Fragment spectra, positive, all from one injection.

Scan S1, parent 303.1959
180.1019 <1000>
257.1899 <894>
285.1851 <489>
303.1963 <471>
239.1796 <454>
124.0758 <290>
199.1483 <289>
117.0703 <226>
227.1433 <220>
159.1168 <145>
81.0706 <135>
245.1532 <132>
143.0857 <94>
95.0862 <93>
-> Composition C19H27O3+; not identified further. Observed at 211 s.
Peaks: 81.0706 C6H9+; 95.0862 C7H11+; 117.0703 C9H9+; 143.0857 C11H11+; 159.1168 C12H15+; 199.1483 C15H19+; 227.1433 C16H19O+ (loss of C3H8O2); 239.1796 C18H23+ (loss of CH2O2 + H2O); 257.1899 C18H25O+ (loss of CH2O2); 285.1851 C19H25O2+ (loss of H2O); 303.1963 precursor

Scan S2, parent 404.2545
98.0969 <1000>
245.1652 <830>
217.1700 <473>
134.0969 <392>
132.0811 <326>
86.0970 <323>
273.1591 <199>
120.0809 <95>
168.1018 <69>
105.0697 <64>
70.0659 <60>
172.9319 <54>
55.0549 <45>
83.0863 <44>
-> Formula candidates: C22H34N3O4+ (87% of fragment height). The first would be C22H33N3O4 as [M+H]+. Under C22H34N3O4+: peaks explained: 245.1652 C15H21N2O+, 217.1700 C14H21N2+, 168.1018 C9H14NO2+, 134.0969 C9H12N+, 132.0811 C9H10N+, 120.0809 C8H10N+, 105.0697 C8H9+, 98.0969 C6H12N+, 86.0970 C5H12N+, 83.0863 C6H11+, 70.0659 C4H8N+, 55.0549 C4H7+. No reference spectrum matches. Observed at 212 s.

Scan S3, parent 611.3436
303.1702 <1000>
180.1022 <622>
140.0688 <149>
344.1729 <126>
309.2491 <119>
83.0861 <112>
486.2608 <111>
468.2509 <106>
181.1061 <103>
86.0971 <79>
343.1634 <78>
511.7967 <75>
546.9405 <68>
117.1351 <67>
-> Ion C33H47N4O7+, likely [M+H]+ of C33H46N4O7; structure open. Likely class: Tetrapyrroles and derivatives. A better scan would help confirm this. Observed at 213 s.
Peaks: 83.0861 C6H11+; 86.0971 C5H12N+; 140.0688 C5H8N4O+•; 180.1022 C10H14NO2+; 303.1702 C17H23N2O3+; 344.1729 C19H24N2O4+•; 468.2509 C26H34N3O5+; 486.2608 C26H36N3O6+

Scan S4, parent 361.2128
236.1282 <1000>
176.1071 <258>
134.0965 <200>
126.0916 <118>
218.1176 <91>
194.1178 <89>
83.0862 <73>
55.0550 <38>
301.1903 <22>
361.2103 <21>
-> Formula candidates: C20H29N2O4+ (90% of fragment height). The first would be C20H28N2O4 as [M+H]+. Under C20H29N2O4+: fragment formulas: 236.1282 C13H18NO3+, 218.1176 C13H16NO2+, 194.1178 C11H16NO2+, 176.1071 C11H14NO+, 134.0965 C9H12N+, 126.0916 C7H12NO+, 83.0862 C6H11+. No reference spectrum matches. Observed at 214 s.

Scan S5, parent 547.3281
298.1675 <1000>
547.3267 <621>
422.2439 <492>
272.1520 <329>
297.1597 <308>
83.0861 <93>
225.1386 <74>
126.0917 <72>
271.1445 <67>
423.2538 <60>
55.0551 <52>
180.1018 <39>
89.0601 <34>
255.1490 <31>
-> Small ions: 126.0917 C7H12NO+, 83.0861 C6H11+. Formula candidates: C32H43N4O4+ (86% of fragment height). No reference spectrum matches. Observed at 214 s.

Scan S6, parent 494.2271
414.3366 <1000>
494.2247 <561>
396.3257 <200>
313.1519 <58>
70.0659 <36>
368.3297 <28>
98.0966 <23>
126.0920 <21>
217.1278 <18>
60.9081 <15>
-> Composition C25H33N3NaO6+; not identified further. Another ion of the same compound would help confirm this. Some main peaks are unassigned, so the spectrum may be mixed. Observed at 214 s.

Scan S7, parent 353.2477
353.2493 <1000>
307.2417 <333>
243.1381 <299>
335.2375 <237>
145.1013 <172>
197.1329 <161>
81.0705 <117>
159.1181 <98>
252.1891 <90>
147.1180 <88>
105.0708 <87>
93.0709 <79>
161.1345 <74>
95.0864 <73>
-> Ion C24H33O2+, likely [M+H-2H2O]+ of C24H36O4; structure open. Observed at 217 s.
Peaks: 81.0705 C6H9+; 93.0709 C7H9+; 95.0864 C7H11+; 105.0708 C8H9+; 145.1013 C11H13+; 147.1180 C11H15+; 159.1181 C12H15+; 197.1329 C15H17+; 243.1381 C16H19O2+; 307.2417 C23H31+ (loss of CH2O2); 335.2375 C24H31O+ (loss of H2O); 353.2493 precursor
Chance of each structure for C24H36O4 [M+H-2H2O]+: 9(11),(5beta)-Cholenic acid-3alpha-ol-12-one, CC(CCC(=O)O)C1CCC2C3CCC4CC(O)CCC4(C)C3=CC(=O)C12C, p=0.15; none of these, p=0.85

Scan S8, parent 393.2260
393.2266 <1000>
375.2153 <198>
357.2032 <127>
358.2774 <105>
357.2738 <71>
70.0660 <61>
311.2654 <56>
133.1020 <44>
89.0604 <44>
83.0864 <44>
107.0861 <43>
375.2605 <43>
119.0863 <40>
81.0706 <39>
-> Precursor loses H2O to 375.2153. Small ions: 133.1020 C10H13+, 119.0863 C9H11+, 107.0861 C8H11+, 89.0604 C4H9O2+, 81.0706 C6H9+. Often a marker: 89.0604 (polyethylene glycol unit); isomers are possible. Formula: undetermined. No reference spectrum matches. Observed at 220 s.

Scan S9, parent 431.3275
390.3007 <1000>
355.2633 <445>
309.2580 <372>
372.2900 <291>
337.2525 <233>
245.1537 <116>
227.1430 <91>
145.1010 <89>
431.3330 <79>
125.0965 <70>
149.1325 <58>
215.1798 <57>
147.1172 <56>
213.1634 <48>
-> Ion formula probably C26H43N2O3+. Another ion of the same compound would help confirm this. Observed at 221 s.
Peaks: 125.0965 C8H13O+; 145.1010 C11H13+; 147.1172 C11H15+; 149.1325 C11H17+; 213.1634 C16H21+; 215.1798 C16H23+; 227.1430 C16H19O+; 245.1537 C16H21O2+; 309.2580 C23H33+; 337.2525 C24H33O+ (loss of C2H10N2O2); 355.2633 C24H35O2+ (loss of C2H8N2O); 372.2900 C24H38NO2+ (loss of C2H5NO); 390.3007 C24H40NO3+ (loss of C2H3N); 431.3330 precursor

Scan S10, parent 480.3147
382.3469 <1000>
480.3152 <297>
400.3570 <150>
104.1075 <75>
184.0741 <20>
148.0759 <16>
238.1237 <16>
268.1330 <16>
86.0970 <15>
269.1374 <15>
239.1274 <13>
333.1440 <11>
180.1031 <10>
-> Formula candidates: C27H46NO4S+ (79% of fragment height). The first would be C27H45NO4S as [M+H]+. Under C27H46NO4S+: fragments: 400.3570 C27H46NO+, 382.3469 C27H44N+, 104.1075 C5H14NO+. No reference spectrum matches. Observed at 222 s.

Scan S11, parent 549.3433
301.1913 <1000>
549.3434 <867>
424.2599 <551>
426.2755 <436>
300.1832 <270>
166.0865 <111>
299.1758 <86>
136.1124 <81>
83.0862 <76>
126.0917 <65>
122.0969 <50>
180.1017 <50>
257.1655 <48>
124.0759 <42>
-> Ion C32H45N4O4+, likely [M+H]+ of C32H44N4O4; structure open. Likely class: Tetrapyrroles and derivatives. Observed at 222 s.
Peaks: 83.0862 C6H11+; 122.0969 C8H12N+; 124.0759 C7H10NO+; 126.0917 C7H12NO+; 136.1124 C9H14N+; 166.0865 C9H12NO2+; 180.1017 C10H14NO2+; 257.1655 C16H21N2O+; 299.1758 C18H23N2O2+; 300.1832 C18H24N2O2+•; 301.1913 C18H25N2O2+; 424.2599 C25H34N3O3+; 426.2755 C25H36N3O3+; 549.3434 precursor

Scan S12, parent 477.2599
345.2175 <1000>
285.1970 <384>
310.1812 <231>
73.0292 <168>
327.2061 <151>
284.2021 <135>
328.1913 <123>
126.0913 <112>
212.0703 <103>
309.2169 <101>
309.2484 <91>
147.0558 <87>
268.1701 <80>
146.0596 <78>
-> Ion C25H37N2O7+, likely [M+H]+ of C25H36N2O7; structure open. Observed at 222 s.
Peaks: 73.0292 C3H5O2+; 126.0913 C7H12NO+; 146.0596 C9H8NO+; 147.0558 C8H7N2O+; 212.0703 C13H10NO2+; 268.1701 C18H22NO+; 284.2021 C19H26NO+; 285.1970 C18H25N2O+; 309.2169 C17H29N2O3+; 310.1812 C20H24NO2+; 327.2061 C17H29NO5+•; 328.1913 C20H26NO3+; 345.2175 C20H29N2O3+

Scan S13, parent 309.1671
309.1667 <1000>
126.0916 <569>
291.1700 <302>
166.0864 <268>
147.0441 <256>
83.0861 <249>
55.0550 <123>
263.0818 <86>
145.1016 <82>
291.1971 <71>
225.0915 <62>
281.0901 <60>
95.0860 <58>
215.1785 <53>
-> Small ions: 145.1016 C11H13+, 126.0916 C7H12NO+, 95.0860 C7H11+, 83.0861 C6H11+, 55.0550 C4H7+. Formula: undetermined. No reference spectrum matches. Observed at 223 s.

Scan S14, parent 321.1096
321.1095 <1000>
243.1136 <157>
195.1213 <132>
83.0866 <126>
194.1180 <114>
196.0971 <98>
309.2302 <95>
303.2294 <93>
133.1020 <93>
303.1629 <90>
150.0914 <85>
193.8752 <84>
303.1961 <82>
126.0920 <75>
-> Composition C18H18NaO4+; not identified further. Another ion of the same compound would help confirm this. Observed at 225 s.

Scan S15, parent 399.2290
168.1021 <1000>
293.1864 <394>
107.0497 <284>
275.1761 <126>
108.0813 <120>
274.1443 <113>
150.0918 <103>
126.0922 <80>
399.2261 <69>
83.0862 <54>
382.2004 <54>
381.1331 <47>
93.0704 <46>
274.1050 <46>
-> Ion C23H31N2O4+, likely [M+H]+ of C23H30N2O4; structure open. Observed at 226 s.
Peaks: 83.0862 C6H11+; 93.0704 C7H9+; 107.0497 C7H7O+; 108.0813 C7H10N+; 126.0922 C7H12NO+; 150.0918 C9H12NO+; 168.1021 C9H14NO2+; 274.1443 C16H20NO3+; 275.1761 C16H23N2O2+; 293.1864 C16H25N2O3+; 399.2261 precursor

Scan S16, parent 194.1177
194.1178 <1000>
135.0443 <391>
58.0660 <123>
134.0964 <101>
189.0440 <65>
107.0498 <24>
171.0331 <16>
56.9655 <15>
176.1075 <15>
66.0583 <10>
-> [M]+ of C11H16NO2; best candidate, uncertain: (4-carboxyphenyl)methyl-trimethylazanium, C[N+](C)(C)Cc1ccc(C(=O)O)cc1. Observed at 230 s.
Peaks: 58.0660 C3H8N+; 107.0498 C7H7O+ (loss of C4H9NO); 134.0964 C9H12N+ (loss of C2H4O2); 135.0443 C8H7O2+ (loss of C3H9N); 194.1178 precursor
Chance of each structure for C11H16NO2 [M]+: (4-carboxyphenyl)methyl-trimethylazanium, C[N+](C)(C)Cc1ccc(C(=O)O)cc1, p=0.55; (3-carboxyphenyl)methyl-trimethylazanium, C[N+](C)(C)Cc1cccc(C(=O)O)c1, p=0.06; none of these, p=0.39

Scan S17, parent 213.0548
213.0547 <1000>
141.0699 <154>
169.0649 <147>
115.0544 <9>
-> Likely urolithin B, O=c1oc2cc(O)ccc2c2ccccc12 (C13H8O3, [M+H]+). Likely class: Coumarins and derivatives. Observed at 230 s.
Peaks: 115.0544 C9H7+ (loss of C4H2O3); 141.0699 C11H9+ (loss of C2O3); 169.0649 C12H9O+ (loss of CO2); 213.0547 precursor
Chance of each structure for C13H8O3 [M+H]+: urolithin B, O=c1oc2cc(O)ccc2c2ccccc12, p=0.81; benzo[d][1,3]benzodioxepin-6-one, O=C1Oc2ccccc2-c2ccccc2O1, p=0.04; O=C1Oc2ccc(cc2)-c2cccc(c2)O1, p=0.03; none of these, p=0.12

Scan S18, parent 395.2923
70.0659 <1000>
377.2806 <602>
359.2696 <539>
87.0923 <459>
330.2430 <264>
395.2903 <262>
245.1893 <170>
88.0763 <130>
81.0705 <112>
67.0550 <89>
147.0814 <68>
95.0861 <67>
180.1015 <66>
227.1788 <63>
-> Ion C22H39N2O4+, likely [M+H]+ of C22H38N2O4; structure open. Observed at 231 s.
Peaks: 67.0550 C5H7+; 70.0659 C4H8N+; 81.0705 C6H9+; 87.0923 C4H11N2+; 88.0763 C4H10NO+; 95.0861 C7H11+; 147.0814 C10H11O+; 180.1015 C10H14NO2+; 330.2430 C21H32NO2+ (loss of CH7NO2); 359.2696 C22H35N2O2+ (loss of 2 H2O); 377.2806 C22H37N2O3+ (loss of H2O); 395.2903 precursor

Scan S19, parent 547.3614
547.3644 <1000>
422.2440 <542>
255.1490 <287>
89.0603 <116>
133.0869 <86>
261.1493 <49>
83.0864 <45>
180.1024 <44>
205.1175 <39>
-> Ion formula probably C30H52NaO7+. Another ion of the same compound would help confirm this. Observed at 232 s.

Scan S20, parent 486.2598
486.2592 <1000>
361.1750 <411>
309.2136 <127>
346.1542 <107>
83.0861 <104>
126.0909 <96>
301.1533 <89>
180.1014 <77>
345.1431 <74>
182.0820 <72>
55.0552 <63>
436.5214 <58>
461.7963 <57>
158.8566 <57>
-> Ion formula probably C26H36N3O6+. Observed at 232 s.

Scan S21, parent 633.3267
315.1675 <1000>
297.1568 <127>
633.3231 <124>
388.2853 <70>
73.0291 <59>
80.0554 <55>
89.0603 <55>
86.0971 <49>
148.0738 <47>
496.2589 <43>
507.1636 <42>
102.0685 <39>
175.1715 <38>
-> Ion C33H46N4NaO7+, likely [M+Na]+ of C33H46N4O7; structure open. Another ion of the same compound would help confirm this. Observed at 235 s.
Peaks: 73.0291 C3H5O2+; 86.0971 C5H12N+; 148.0738 C7H11NNaO+; 297.1568 C13H21N4O4+; 388.2853 C24H38NO3+; 633.3231 precursor

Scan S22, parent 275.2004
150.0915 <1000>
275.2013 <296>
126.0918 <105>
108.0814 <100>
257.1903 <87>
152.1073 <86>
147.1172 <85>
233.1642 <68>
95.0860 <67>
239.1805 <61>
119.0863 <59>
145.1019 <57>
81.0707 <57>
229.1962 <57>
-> Ion formula probably C18H27O2+. Some main peaks are unassigned, so the spectrum may be mixed. Observed at 235 s.

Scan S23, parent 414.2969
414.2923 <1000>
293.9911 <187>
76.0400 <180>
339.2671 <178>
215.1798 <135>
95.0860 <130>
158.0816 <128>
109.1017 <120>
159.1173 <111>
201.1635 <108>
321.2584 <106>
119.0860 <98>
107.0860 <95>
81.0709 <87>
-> Small ions: 159.1173 C12H15+, 158.0816 C7H12NO3+, 119.0860 C9H11+, 109.1017 C8H13+, 107.0860 C8H11+, 95.0860 C7H11+, 76.0400 C2H6NO2+. Formula: undetermined. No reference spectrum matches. Observed at 235 s.

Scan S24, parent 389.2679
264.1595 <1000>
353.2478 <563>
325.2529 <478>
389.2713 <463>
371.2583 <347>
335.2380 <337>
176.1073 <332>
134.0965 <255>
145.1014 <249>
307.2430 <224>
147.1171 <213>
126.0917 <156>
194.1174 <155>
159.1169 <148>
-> Ion formula probably C24H37O4+. Likely class: Steroids and steroid derivatives. Observed at 237 s.
Peaks: 145.1014 C11H13+; 147.1171 C11H15+; 159.1169 C12H15+; 307.2430 C23H31+ (loss of CH6O4); 325.2529 C23H33O+ (loss of CH2O2 + H2O); 335.2380 C24H31O+ (loss of 3 H2O); 353.2478 C24H33O2+ (loss of 2 H2O); 371.2583 C24H35O3+ (loss of H2O); 389.2713 precursor
Chance of each structure: 3,12-Diketocholanic acid, CC(CCC(=O)O)C1CCC2C3CCC4CC(=O)CCC4(C)C3CC(=O)C12C as [M+H]+, p=0.21; 9(11),(5beta)-Cholenic acid-3alpha-ol-12-one, CC(CCC(=O)O)C1CCC2C3CCC4CC(O)CCC4(C)C3=CC(=O)C12C as [M+H]+, p=0.07; 3-alpha-7-beta-12-keto, CC(CCC(=O)O)C1CCC2C3C(O)CC4CC(O)CCC4(C)C3CC(=O)C12C as [M+H-H2O]+, p=0.04; none of these, p=0.68

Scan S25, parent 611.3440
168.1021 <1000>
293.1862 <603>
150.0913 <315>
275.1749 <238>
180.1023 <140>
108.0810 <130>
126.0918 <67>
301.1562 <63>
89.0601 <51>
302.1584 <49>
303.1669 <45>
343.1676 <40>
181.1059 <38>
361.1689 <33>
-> Ion C33H47N4O7+, likely [M+H]+ of C33H46N4O7; structure open. Likely class: Tetrapyrroles and derivatives. A better scan would help confirm this. Observed at 238 s.
Peaks: 108.0810 C7H10N+; 126.0918 C7H12NO+; 150.0913 C9H12NO+; 168.1021 C9H14NO2+; 180.1023 C10H14NO2+; 293.1862 C16H25N2O3+; 301.1562 C17H21N2O3+; 303.1669 C12H23N4O5+

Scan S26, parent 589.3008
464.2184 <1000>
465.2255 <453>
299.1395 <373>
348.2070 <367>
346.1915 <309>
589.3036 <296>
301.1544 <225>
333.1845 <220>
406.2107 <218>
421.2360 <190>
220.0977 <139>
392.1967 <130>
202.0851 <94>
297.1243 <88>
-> Ion C31H42N4NaO6+, likely [M+Na]+ of C31H42N4O6; structure open. Observed at 244 s.
Peaks: 202.0851 C10H13NNaO2+; 220.0977 C12H14NO3+; 297.1243 C17H17N2O3+; 299.1395 C17H19N2O3+; 301.1544 C17H21N2O3+; 346.1915 C22H24N3O+; 406.2107 C22H29N3NaO3+; 465.2255 C26H34NaO6+; 589.3036 precursor

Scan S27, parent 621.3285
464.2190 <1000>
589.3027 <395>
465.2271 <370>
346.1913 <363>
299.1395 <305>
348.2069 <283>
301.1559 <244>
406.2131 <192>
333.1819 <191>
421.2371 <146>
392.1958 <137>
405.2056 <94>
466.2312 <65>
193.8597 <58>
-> Ion C34H45N4O7+, likely [M+H]+ of C34H44N4O7; structure open. Observed at 244 s.
Peaks: 299.1395 C17H19N2O3+; 301.1559 C17H21N2O3+; 333.1819 C18H25N2O4+; 346.1913 C22H24N3O+; 348.2069 C22H26N3O+; 392.1958 C20H28N2O6+•; 406.2131 C24H28N3O3+; 464.2190 C26H30N3O5+; 589.3027 C33H41N4O6+ (loss of CH4O)

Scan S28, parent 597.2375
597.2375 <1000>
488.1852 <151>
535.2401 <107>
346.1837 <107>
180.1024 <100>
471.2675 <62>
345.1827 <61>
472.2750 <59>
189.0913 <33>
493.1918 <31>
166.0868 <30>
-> Tentatively ortho-Hydroxyatorvastatin, CC(C)c1c(C(=O)Nc2ccccc2O)c(-c2ccccc2)c(-c2ccc(F)cc2)n1CCC(O)CC(O)CC(=O)O or a related isomer (C33H35FN2O6, [M+Na]+). Observed at 247 s.
Peaks: 180.1024 C10H14NO2+; 189.0913 C12H13O2+; 535.2401 C32H33FN2NaO3+ (loss of CH2O3); 597.2375 precursor
Chance of each structure for C33H35FN2O6 [M+Na]+: ortho-Hydroxyatorvastatin, CC(C)c1c(C(=O)Nc2ccccc2O)c(-c2ccccc2)c(-c2ccc(F)cc2)n1CCC(O)CC(O)CC(=O)O, p=0.44; para-Hydroxyatorvastatin, CC(C)c1c(C(=O)Nc2ccc(O)cc2)c(-c2ccccc2)c(-c2ccc(F)cc2)n1CCC(O)CC(O)CC(=O)O, p=0.06; none of these, p=0.50

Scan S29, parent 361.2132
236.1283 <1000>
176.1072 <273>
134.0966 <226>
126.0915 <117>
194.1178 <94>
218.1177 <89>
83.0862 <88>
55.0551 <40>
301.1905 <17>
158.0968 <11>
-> Small ions: 134.0966 C9H12N+, 126.0915 C7H12NO+, 83.0862 C6H11+. Formula candidates: C20H29N2O4+ (91% of fragment height). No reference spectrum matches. Observed at 251 s.

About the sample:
Source: Homo sapiens
MS platform: Q Exactive
Clinical group: rheumatoid arthritis
Treatment: anti-inflammatory diet
Time: visit T2
Extract: methanol-water (1:1)
Method: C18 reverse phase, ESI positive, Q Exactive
Material: feces
Study: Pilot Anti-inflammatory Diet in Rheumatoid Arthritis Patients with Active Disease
Keywords: rheumatoid arthritis, diet
Accession: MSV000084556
